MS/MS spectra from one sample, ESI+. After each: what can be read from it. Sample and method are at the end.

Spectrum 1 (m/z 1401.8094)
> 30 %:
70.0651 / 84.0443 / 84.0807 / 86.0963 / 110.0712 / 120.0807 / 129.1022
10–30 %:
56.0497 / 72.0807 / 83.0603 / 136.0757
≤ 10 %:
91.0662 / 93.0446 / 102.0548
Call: By mass alone: 136.0757 C8H10NO+, 129.1022 C6H13N2O+, 120.0807 C8H10N+, 110.0712 C5H8N3+, 102.0548 C4H8NO2+, 93.0446 C5H5N2+, 86.0963 C5H12N+, 84.0807 C5H10N+, 84.0443 C4H6NO+, 83.0603 C4H7N2+, 72.0807 C4H10N+, 70.0651 C4H8N+, 56.0497 C3H6N+. Commonly read as 136.0757 (tyrosine immonium), 120.0807 (phenylalanine immonium), 110.0712 (histidine immonium), though other structures fit. No formula scored well. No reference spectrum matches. Retention time: 4.9 min.

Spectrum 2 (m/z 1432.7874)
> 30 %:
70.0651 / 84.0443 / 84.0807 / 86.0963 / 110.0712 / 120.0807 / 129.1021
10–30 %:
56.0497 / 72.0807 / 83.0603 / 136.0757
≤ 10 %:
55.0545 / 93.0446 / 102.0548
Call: By mass alone: 136.0757 C8H10NO+, 129.1021 C6H13N2O+, 120.0807 C8H10N+, 110.0712 C5H8N3+, 102.0548 C4H8NO2+, 93.0446 C5H5N2+, 86.0963 C5H12N+, 84.0807 C5H10N+, 84.0443 C4H6NO+, 83.0603 C4H7N2+, 72.0807 C4H10N+, 70.0651 C4H8N+, 56.0497 C3H6N+, 55.0545 C4H7+. Commonly read as 136.0757 (tyrosine immonium), 120.0807 (phenylalanine immonium), 110.0712 (histidine immonium), though other structures fit. No formula scored well. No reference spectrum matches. Retention time: 4.9 min.

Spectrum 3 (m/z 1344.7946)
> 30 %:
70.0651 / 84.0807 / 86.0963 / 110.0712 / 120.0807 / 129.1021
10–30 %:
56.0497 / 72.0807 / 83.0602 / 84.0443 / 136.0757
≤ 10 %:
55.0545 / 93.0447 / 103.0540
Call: By mass alone: 136.0757 C8H10NO+, 129.1021 C6H13N2O+, 120.0807 C8H10N+, 110.0712 C5H8N3+, 103.0540 C8H7+, 93.0447 C5H5N2+, 86.0963 C5H12N+, 84.0807 C5H10N+, 84.0443 C4H6NO+, 83.0602 C4H7N2+, 72.0807 C4H10N+, 70.0651 C4H8N+, 56.0497 C3H6N+, 55.0545 C4H7+. Commonly read as 136.0757 (tyrosine immonium), 120.0807 (phenylalanine immonium), 110.0712 (histidine immonium), though other structures fit. No formula scored well. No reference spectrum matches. Retention time: 4.9 min.

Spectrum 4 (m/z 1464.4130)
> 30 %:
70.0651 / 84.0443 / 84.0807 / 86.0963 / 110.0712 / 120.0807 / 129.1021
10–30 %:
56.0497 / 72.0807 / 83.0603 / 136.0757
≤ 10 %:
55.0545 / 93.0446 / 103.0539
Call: By mass alone: 136.0757 C8H10NO+, 129.1021 C6H13N2O+, 120.0807 C8H10N+, 110.0712 C5H8N3+, 103.0539 C8H7+, 93.0446 C5H5N2+, 86.0963 C5H12N+, 84.0807 C5H10N+, 84.0443 C4H6NO+, 83.0603 C4H7N2+, 72.0807 C4H10N+, 70.0651 C4H8N+, 56.0497 C3H6N+, 55.0545 C4H7+. Commonly read as 136.0757 (tyrosine immonium), 120.0807 (phenylalanine immonium), 110.0712 (histidine immonium), though other structures fit. No formula scored well. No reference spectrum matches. Retention time: 4.9 min.

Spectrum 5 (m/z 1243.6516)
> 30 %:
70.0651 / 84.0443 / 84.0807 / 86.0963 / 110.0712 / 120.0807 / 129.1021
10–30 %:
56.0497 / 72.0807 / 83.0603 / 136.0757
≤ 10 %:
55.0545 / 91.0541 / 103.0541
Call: By mass alone: 136.0757 C8H10NO+, 129.1021 C6H13N2O+, 120.0807 C8H10N+, 110.0712 C5H8N3+, 103.0541 C8H7+, 91.0541 C7H7+, 86.0963 C5H12N+, 84.0807 C5H10N+, 84.0443 C4H6NO+, 83.0603 C4H7N2+, 72.0807 C4H10N+, 70.0651 C4H8N+, 56.0497 C3H6N+, 55.0545 C4H7+. Commonly read as 136.0757 (tyrosine immonium), 120.0807 (phenylalanine immonium), 110.0712 (histidine immonium), though other structures fit. No formula scored well. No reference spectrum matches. Retention time: 4.9 min.

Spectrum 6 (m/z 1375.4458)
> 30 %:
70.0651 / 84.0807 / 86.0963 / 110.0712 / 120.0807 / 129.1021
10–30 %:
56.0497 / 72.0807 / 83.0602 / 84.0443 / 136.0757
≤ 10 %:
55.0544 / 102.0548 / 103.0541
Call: By mass alone: 136.0757 C8H10NO+, 129.1021 C6H13N2O+, 120.0807 C8H10N+, 110.0712 C5H8N3+, 103.0541 C8H7+, 102.0548 C4H8NO2+, 86.0963 C5H12N+, 84.0807 C5H10N+, 84.0443 C4H6NO+, 83.0602 C4H7N2+, 72.0807 C4H10N+, 70.0651 C4H8N+, 56.0497 C3H6N+, 55.0544 C4H7+. Commonly read as 136.0757 (tyrosine immonium), 120.0807 (phenylalanine immonium), 110.0712 (histidine immonium), though other structures fit. No formula scored well. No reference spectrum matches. Retention time: 4.9 min.

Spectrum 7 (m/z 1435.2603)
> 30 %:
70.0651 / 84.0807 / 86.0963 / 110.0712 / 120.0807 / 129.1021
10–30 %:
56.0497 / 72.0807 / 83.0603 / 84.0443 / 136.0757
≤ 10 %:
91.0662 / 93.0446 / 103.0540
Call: By mass alone: 136.0757 C8H10NO+, 129.1021 C6H13N2O+, 120.0807 C8H10N+, 110.0712 C5H8N3+, 103.0540 C8H7+, 93.0446 C5H5N2+, 86.0963 C5H12N+, 84.0807 C5H10N+, 84.0443 C4H6NO+, 83.0603 C4H7N2+, 72.0807 C4H10N+, 70.0651 C4H8N+, 56.0497 C3H6N+. Commonly read as 136.0757 (tyrosine immonium), 120.0807 (phenylalanine immonium), 110.0712 (histidine immonium), though other structures fit. No formula scored well. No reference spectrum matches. Retention time: 4.9 min.

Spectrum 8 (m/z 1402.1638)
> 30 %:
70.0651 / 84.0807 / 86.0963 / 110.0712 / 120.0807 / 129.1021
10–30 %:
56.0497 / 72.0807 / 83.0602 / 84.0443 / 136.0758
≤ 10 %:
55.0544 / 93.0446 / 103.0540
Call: By mass alone: 136.0758 C8H10NO+, 129.1021 C6H13N2O+, 120.0807 C8H10N+, 110.0712 C5H8N3+, 103.0540 C8H7+, 93.0446 C5H5N2+, 86.0963 C5H12N+, 84.0807 C5H10N+, 84.0443 C4H6NO+, 83.0602 C4H7N2+, 72.0807 C4H10N+, 70.0651 C4H8N+, 56.0497 C3H6N+, 55.0544 C4H7+. Commonly read as 136.0758 (tyrosine immonium), 120.0807 (phenylalanine immonium), 110.0712 (histidine immonium), though other structures fit. No formula scored well. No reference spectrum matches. Retention time: 4.9 min.

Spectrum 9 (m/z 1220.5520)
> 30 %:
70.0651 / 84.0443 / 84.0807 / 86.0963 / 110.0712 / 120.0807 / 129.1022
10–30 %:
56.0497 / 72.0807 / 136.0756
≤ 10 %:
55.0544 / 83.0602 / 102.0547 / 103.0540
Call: By mass alone: 136.0756 C8H10NO+, 129.1022 C6H13N2O+, 120.0807 C8H10N+, 110.0712 C5H8N3+, 103.0540 C8H7+, 102.0547 C4H8NO2+, 86.0963 C5H12N+, 84.0807 C5H10N+, 84.0443 C4H6NO+, 83.0602 C4H7N2+, 72.0807 C4H10N+, 70.0651 C4H8N+, 56.0497 C3H6N+, 55.0544 C4H7+. Commonly read as 136.0756 (tyrosine immonium), 120.0807 (phenylalanine immonium), 110.0712 (histidine immonium), though other structures fit. No formula scored well. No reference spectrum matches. Retention time: 4.9 min.

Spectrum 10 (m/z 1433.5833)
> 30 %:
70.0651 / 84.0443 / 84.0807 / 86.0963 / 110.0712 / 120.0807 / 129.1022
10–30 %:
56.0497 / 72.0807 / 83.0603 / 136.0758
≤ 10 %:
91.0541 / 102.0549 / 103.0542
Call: By mass alone: 136.0758 C8H10NO+, 129.1022 C6H13N2O+, 120.0807 C8H10N+, 110.0712 C5H8N3+, 103.0542 C8H7+, 102.0549 C4H8NO2+, 91.0541 C7H7+, 86.0963 C5H12N+, 84.0807 C5H10N+, 84.0443 C4H6NO+, 83.0603 C4H7N2+, 72.0807 C4H10N+, 70.0651 C4H8N+, 56.0497 C3H6N+. Commonly read as 136.0758 (tyrosine immonium), 120.0807 (phenylalanine immonium), 110.0712 (histidine immonium), though other structures fit. No formula scored well. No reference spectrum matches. Retention time: 4.9 min.

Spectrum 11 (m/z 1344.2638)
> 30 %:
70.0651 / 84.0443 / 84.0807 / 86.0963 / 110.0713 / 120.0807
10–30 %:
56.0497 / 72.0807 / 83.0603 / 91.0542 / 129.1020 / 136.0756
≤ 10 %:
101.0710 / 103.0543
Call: By mass alone: 136.0756 C8H10NO+, 129.1020 C6H13N2O+, 120.0807 C8H10N+, 110.0713 C5H8N3+, 103.0543 C8H7+, 101.0710 C4H9N2O+, 91.0542 C7H7+, 86.0963 C5H12N+, 84.0807 C5H10N+, 84.0443 C4H6NO+, 83.0603 C4H7N2+, 72.0807 C4H10N+, 70.0651 C4H8N+, 56.0497 C3H6N+. Commonly read as 136.0756 (tyrosine immonium), 120.0807 (phenylalanine immonium), 110.0713 (histidine immonium), though other structures fit. No formula scored well. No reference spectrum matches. Retention time: 4.9 min.

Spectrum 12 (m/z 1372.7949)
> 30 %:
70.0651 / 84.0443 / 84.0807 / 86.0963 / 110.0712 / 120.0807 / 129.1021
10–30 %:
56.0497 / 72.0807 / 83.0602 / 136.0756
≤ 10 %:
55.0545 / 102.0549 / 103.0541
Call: By mass alone: 136.0756 C8H10NO+, 129.1021 C6H13N2O+, 120.0807 C8H10N+, 110.0712 C5H8N3+, 103.0541 C8H7+, 102.0549 C4H8NO2+, 86.0963 C5H12N+, 84.0807 C5H10N+, 84.0443 C4H6NO+, 83.0602 C4H7N2+, 72.0807 C4H10N+, 70.0651 C4H8N+, 56.0497 C3H6N+, 55.0545 C4H7+. Commonly read as 136.0756 (tyrosine immonium), 120.0807 (phenylalanine immonium), 110.0712 (histidine immonium), though other structures fit. No formula scored well. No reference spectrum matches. Retention time: 4.9 min.

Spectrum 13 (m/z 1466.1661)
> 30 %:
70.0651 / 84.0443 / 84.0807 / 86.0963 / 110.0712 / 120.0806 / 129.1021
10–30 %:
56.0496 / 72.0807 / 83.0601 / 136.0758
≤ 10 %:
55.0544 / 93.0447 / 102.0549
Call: By mass alone: 136.0758 C8H10NO+, 129.1021 C6H13N2O+, 120.0806 C8H10N+, 110.0712 C5H8N3+, 102.0549 C4H8NO2+, 93.0447 C5H5N2+, 86.0963 C5H12N+, 84.0807 C5H10N+, 84.0443 C4H6NO+, 83.0601 C4H7N2+, 72.0807 C4H10N+, 70.0651 C4H8N+, 56.0496 C3H6N+, 55.0544 C4H7+. Commonly read as 136.0758 (tyrosine immonium), 120.0806 (phenylalanine immonium), 110.0712 (histidine immonium), though other structures fit. No formula scored well. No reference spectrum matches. Retention time: 4.9 min.

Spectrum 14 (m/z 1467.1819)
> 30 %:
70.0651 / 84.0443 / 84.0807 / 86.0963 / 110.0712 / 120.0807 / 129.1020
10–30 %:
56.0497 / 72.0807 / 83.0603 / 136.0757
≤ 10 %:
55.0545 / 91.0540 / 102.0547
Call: By mass alone: 136.0757 C8H10NO+, 129.1020 C6H13N2O+, 120.0807 C8H10N+, 110.0712 C5H8N3+, 102.0547 C4H8NO2+, 91.0540 C7H7+, 86.0963 C5H12N+, 84.0807 C5H10N+, 84.0443 C4H6NO+, 83.0603 C4H7N2+, 72.0807 C4H10N+, 70.0651 C4H8N+, 56.0497 C3H6N+, 55.0545 C4H7+. Commonly read as 136.0757 (tyrosine immonium), 120.0807 (phenylalanine immonium), 110.0712 (histidine immonium), though other structures fit. No formula scored well. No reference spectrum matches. Retention time: 4.9 min.

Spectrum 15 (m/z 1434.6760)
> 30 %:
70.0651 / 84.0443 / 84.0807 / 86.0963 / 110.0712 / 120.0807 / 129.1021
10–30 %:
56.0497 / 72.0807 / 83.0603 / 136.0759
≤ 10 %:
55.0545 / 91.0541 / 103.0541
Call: By mass alone: 136.0759 C8H10NO+, 129.1021 C6H13N2O+, 120.0807 C8H10N+, 110.0712 C5H8N3+, 103.0541 C8H7+, 91.0541 C7H7+, 86.0963 C5H12N+, 84.0807 C5H10N+, 84.0443 C4H6NO+, 83.0603 C4H7N2+, 72.0807 C4H10N+, 70.0651 C4H8N+, 56.0497 C3H6N+, 55.0545 C4H7+. Commonly read as 136.0759 (tyrosine immonium), 120.0807 (phenylalanine immonium), 110.0712 (histidine immonium), though other structures fit. No formula scored well. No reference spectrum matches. Retention time: 4.9 min.

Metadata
Organism or sample type: Mus musculus
Acquired on: Q Exactive
Preparation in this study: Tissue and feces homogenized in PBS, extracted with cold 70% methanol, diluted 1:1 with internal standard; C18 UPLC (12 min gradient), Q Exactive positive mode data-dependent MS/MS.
Extract: 70% methanol
Material: ileum
Data set: BAAT knockout mouse metabolome
